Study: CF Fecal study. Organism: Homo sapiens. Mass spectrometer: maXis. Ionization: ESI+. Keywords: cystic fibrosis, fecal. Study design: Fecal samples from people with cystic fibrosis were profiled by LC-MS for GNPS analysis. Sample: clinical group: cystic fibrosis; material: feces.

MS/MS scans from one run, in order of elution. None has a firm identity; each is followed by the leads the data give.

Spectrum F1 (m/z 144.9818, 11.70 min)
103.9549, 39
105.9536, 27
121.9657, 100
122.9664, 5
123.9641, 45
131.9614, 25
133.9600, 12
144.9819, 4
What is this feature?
Likely inorganic or metal-containing ion. Estimated probability 0.80.

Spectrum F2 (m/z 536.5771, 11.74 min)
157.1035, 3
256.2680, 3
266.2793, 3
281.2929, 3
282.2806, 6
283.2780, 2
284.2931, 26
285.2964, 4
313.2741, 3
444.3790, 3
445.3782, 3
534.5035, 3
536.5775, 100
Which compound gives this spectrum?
Composition C36H74NO+; not identified further. A better scan would help confirm this.

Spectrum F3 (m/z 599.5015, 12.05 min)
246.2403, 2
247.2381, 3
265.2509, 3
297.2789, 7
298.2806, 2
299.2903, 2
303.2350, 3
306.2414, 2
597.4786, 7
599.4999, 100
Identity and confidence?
Composition C37H68NaO4+; not identified further. A better scan would help confirm this.

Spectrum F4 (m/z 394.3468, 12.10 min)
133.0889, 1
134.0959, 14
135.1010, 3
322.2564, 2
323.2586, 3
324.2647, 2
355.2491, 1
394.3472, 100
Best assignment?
Likely DODPA, CC(C)(C)CC(C)(C)c1ccc(Nc2ccc(C(C)(C)CC(C)(C)C)cc2)cc1 (C28H43N, [M+H]+). Estimated probability 0.71.
Structure candidates for C28H43N [M+H]+, most likely first: 0.71 DODPA, CC(C)(C)CC(C)(C)c1ccc(Nc2ccc(C(C)(C)CC(C)(C)C)cc2)cc1 | 0.12 CCCCCC(C)(C)c1ccc(Nc2ccc(C(C)(C)CCCCC)cc2)cc1 | 0.04 CCC(C)(C)C(C)(C)c1ccc(Nc2ccc(C(C)(C)C(C)(C)CC)cc2)cc1 | 0.13 not listed
Fragment ions: m/z 394.3472 C28H44N+ (precursor) | m/z 323.2586 C23H33N+• | m/z 134.0959 C9H12N+

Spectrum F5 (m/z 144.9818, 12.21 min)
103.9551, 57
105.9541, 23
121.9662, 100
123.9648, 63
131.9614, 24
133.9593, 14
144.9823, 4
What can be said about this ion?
Likely inorganic or metal-containing ion. Estimated probability 0.80.

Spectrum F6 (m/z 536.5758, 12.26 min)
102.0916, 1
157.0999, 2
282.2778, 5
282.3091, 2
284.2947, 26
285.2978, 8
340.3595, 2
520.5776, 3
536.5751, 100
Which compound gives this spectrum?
[M+H]+ of C36H73NO; a weak lead is N-octadecyloctadecanamide, CCCCCCCCCCCCCCCCCCNC(=O)CCCCCCCCCCCCCCCCC or something close to it. Estimated probability 0.67.
Structure candidates for C36H73NO [M+H]+, most likely first: 0.67 N-octadecyloctadecanamide, CCCCCCCCCCCCCCCCCCNC(=O)CCCCCCCCCCCCCCCCC | 0.04 16-methyl-N-(16-methylheptadecyl)heptadecanamide, CC(C)CCCCCCCCCCCCCCCNC(=O)CCCCCCCCCCCCCCC(C)C | 0.29 not listed
Fragment ions: m/z 536.5751 C36H74NO+ (precursor) | m/z 284.2947 C18H38NO+ | m/z 282.2778 C18H36NO+ | m/z 102.0916 C5H12NO+

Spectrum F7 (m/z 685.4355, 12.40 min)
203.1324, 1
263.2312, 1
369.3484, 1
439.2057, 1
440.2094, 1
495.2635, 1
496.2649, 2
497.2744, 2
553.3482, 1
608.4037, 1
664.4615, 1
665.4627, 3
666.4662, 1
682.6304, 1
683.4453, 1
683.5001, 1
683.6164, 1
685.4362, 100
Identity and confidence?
Ion formula probably C42H63NaO4P+. Another ion of the same compound would help confirm this.

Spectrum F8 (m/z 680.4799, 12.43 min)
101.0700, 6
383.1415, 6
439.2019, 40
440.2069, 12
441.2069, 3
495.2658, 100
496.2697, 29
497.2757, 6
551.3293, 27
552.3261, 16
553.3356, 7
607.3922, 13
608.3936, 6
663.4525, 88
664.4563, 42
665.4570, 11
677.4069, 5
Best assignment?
Likely Tris(2,4-di-tert-butylphenyl)phosphate, CC(C)(C)c1ccc(OP(=O)(Oc2ccc(C(C)(C)C)cc2C(C)(C)C)Oc2ccc(C(C)(C)C)cc2C(C)(C)C)c(C(C)(C)C)c1 (C42H63O4P, [M+NH4]+). Estimated probability 0.84.
Structure candidates for C42H63O4P [M+NH4]+, most likely first: 0.84 Tris(2,4-di-tert-butylphenyl)phosphate, CC(C)(C)c1ccc(OP(=O)(Oc2ccc(C(C)(C)C)cc2C(C)(C)C)Oc2ccc(C(C)(C)C)cc2C(C)(C)C)c(C(C)(C)C)c1 | 0.16 not listed
Fragment ions: m/z 663.4525 C42H64O4P+ | m/z 607.3922 C38H56O4P+ | m/z 551.3293 C34H48O4P+ | m/z 495.2658 C30H40O4P+ | m/z 439.2019 C26H32O4P+ | m/z 383.1415 C22H24O4P+

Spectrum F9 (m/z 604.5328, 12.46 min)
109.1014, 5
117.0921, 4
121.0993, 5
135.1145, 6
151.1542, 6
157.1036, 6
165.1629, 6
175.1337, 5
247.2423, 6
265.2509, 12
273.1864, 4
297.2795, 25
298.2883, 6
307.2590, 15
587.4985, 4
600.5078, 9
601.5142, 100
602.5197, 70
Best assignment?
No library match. No formula scored well. Fragments with one fitting formula: 165.1629 C12H21+, 109.1014 C8H13+.

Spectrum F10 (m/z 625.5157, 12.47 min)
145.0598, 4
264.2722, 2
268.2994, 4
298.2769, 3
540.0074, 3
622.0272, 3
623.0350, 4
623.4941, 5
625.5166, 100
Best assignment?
Ion formula probably C39H70NaO4+. Another ion of the same compound would help confirm this.

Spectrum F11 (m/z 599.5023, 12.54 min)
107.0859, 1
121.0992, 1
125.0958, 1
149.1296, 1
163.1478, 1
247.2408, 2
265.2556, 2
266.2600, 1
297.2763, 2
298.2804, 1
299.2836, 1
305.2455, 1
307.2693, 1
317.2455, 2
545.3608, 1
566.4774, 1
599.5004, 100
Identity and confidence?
Ion formula probably C39H67O4+.

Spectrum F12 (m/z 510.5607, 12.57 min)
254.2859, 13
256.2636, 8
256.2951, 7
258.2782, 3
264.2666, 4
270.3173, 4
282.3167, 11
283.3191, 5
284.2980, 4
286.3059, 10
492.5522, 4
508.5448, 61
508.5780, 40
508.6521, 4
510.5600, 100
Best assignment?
Composition C34H72NO+; not identified further. A better scan would help confirm this.

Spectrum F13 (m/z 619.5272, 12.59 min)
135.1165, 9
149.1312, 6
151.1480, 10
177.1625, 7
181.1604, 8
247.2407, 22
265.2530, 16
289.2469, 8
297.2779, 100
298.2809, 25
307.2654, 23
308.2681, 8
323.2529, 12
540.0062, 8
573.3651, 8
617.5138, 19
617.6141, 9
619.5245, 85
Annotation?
Likely formula C37H72O5 ([M+Na]+, ion C37H72NaO5+). Class: Fatty Acyls. Another ion of the same compound would help confirm this. Estimated probability 0.85.
Fragment ions: m/z 619.5245 C37H72NaO5+ (precursor) | m/z 297.2779 C19H37O2+ | m/z 265.2530 C18H33O+ | m/z 247.2407 C18H31+ | m/z 177.1625 C13H21+ | m/z 151.1480 C11H19+ | m/z 149.1312 C11H17+ | m/z 135.1165 C10H15+

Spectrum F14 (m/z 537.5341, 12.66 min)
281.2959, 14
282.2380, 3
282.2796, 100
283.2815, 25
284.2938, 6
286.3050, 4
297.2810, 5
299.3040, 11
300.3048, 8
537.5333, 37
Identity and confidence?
[M+H]+ of C34H68N2O2; a weak lead is N-[2-(hexadecanoylamino)ethyl]hexadecanamide, CCCCCCCCCCCCCCCC(=O)NCCNC(=O)CCCCCCCCCCCCCCC or something close to it. Estimated probability 0.67.
Structure candidates for C34H68N2O2 [M+H]+, most likely first: 0.67 N-[2-(hexadecanoylamino)ethyl]hexadecanamide, CCCCCCCCCCCCCCCC(=O)NCCNC(=O)CCCCCCCCCCCCCCC | 0.33 not listed
Fragment ions: m/z 537.5333 C34H69N2O2+ (precursor) | m/z 299.3040 C18H39N2O+ | m/z 284.2938 C18H38NO+ | m/z 282.2796 C18H36NO+ | m/z 281.2959 C18H37N2+

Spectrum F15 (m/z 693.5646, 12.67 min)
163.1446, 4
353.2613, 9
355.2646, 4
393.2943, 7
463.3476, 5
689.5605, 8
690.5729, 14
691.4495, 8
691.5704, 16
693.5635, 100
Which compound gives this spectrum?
Likely inorganic or metal-containing ion. Estimated probability 0.80.

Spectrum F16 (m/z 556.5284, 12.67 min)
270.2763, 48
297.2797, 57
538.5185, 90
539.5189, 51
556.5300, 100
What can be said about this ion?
Tentatively the lipid Cer 34:0;O3 (C34H69NO4, [M+H]+). Estimated probability 0.53.
Fragment ions: m/z 556.5300 C34H70NO4+ (precursor) | m/z 538.5185 C34H68NO3+ | m/z 297.2797 C19H37O2+

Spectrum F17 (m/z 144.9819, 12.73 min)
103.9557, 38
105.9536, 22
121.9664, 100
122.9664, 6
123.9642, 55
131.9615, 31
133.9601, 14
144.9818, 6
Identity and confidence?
Likely inorganic or metal-containing ion. Estimated probability 0.80.

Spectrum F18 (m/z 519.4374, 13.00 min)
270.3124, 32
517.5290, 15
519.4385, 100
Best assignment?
Composition C31H60NaO4+; not identified further. Another ion of the same compound would help confirm this.

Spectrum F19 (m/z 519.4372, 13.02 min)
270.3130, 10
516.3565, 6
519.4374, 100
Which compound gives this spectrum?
Composition C31H60NaO4+; not identified further. Another ion of the same compound would help confirm this.

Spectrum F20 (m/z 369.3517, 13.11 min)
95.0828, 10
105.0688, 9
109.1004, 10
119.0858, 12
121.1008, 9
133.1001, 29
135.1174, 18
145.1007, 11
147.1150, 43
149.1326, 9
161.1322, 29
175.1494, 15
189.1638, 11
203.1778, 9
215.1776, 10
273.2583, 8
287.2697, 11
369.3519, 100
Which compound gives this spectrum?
Composition C27H45+; not identified further. Estimated probability 1.00.
Fragment ions: m/z 369.3519 C27H45+ (precursor) | m/z 273.2583 C20H33+ | m/z 189.1638 C14H21+ | m/z 161.1322 C12H17+ | m/z 149.1326 C11H17+ | m/z 145.1007 C11H13+ | m/z 135.1174 C10H15+ | m/z 133.1001 C10H13+ | m/z 121.1008 C9H13+ | m/z 119.0858 C9H11+ | m/z 109.1004 C8H13+ | m/z 105.0688 C8H9+

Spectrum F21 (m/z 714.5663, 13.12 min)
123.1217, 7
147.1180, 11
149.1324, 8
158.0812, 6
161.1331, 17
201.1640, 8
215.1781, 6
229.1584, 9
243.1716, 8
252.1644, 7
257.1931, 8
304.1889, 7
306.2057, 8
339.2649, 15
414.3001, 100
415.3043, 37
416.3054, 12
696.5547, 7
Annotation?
Likely formula C44H75NO6 ([M+H]+, ion C44H76NO6+). Estimated probability 0.90.
Structure candidates for C44H75NO6 [M+H]+, most likely first: 0.14 CCCCCCCCC=CCCCCCCCC(=O)OC1CCC2(C)C(CCC3C2CC(O)C2(C)C(C(C)CCC(=O)NCC(=O)O)CCC32)C1 (in silico) | 0.86 not listed
Fragment ions: m/z 696.5547 C44H74NO5+ | m/z 414.3001 C26H40NO3+ | m/z 306.2057 C18H28NO3+ | m/z 304.1889 C18H26NO3+ | m/z 229.1584 C16H21O+ | m/z 215.1781 C16H23+ | m/z 201.1640 C15H21+ | m/z 161.1331 C12H17+ | m/z 158.0812 C7H12NO3+ | m/z 149.1324 C11H17+

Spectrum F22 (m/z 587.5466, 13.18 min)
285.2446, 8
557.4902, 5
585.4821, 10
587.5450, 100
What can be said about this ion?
Composition C36H72N2NaO2+; not identified further. Another ion of the same compound would help confirm this.

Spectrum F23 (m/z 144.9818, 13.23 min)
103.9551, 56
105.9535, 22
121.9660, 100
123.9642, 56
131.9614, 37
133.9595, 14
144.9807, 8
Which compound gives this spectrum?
Likely inorganic or metal-containing ion. Estimated probability 0.80.

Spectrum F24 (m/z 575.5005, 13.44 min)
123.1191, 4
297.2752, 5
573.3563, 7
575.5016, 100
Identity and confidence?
Ion formula probably C35H68NaO4+. A better scan would help confirm this.

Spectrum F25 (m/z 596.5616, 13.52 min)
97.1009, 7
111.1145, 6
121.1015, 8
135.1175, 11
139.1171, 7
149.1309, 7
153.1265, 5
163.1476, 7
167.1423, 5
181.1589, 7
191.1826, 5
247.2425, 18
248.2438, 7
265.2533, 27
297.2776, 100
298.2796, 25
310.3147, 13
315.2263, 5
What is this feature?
Likely formula C37H70O4 ([M+NH4]+, ion C37H74NO4+). Estimated probability 0.80.
Fragment ions: m/z 297.2776 C19H37O2+ | m/z 265.2533 C18H33O+ | m/z 247.2425 C18H31+ | m/z 181.1589 C12H21O+ | m/z 167.1423 C11H19O+ | m/z 163.1476 C12H19+ | m/z 153.1265 C10H17O+ | m/z 135.1175 C10H15+ | m/z 121.1015 C9H13+ | m/z 97.1009 C7H13+

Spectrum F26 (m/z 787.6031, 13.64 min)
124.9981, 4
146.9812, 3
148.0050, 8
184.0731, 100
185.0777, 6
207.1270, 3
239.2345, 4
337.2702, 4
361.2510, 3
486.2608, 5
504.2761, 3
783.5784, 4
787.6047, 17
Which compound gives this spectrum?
Composition C44H85NO8P+; not identified further. What was isolated is the M+1 isotope of that ion. Estimated probability 0.96.

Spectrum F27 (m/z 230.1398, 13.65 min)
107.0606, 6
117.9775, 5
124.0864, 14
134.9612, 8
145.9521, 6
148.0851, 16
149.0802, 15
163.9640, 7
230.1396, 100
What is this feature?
Composition C12H16N5+; not identified further. A better scan would help confirm this.
